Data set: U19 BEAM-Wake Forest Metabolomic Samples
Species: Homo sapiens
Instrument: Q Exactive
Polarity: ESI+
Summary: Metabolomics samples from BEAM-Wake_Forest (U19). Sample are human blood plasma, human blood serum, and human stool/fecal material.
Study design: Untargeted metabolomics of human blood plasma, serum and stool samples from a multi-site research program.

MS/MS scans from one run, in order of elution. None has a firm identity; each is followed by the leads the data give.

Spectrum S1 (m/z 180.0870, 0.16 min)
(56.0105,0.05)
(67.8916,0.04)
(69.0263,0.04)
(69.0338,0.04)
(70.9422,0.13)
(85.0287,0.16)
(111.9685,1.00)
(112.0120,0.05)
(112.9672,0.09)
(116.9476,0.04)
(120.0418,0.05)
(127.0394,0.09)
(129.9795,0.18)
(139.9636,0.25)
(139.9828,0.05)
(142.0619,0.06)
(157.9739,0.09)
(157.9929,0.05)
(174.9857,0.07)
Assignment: Best ion formula, uncertain: C6H14NO5+. Some main peaks are unassigned, so the spectrum may be mixed.

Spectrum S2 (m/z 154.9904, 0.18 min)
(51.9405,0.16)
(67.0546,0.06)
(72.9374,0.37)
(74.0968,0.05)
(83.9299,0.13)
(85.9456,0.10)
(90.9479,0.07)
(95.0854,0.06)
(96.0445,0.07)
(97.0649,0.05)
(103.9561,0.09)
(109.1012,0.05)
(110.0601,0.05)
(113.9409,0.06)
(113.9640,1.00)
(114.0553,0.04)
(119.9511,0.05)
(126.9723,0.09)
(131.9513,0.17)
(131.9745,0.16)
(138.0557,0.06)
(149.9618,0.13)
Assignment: Reads as inorganic or metal-containing ion. Estimated probability 0.80.

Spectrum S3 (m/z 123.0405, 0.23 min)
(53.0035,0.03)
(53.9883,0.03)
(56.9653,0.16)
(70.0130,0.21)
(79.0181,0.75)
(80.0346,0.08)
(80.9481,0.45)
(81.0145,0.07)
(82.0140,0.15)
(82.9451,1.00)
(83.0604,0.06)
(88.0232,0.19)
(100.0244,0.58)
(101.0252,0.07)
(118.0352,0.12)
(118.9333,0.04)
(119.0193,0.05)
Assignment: Probably not a sample metabolite as such: magnesium adduct ion, MgC4H7N2O+. This scan alone may not settle the call. Estimated probability 0.85.
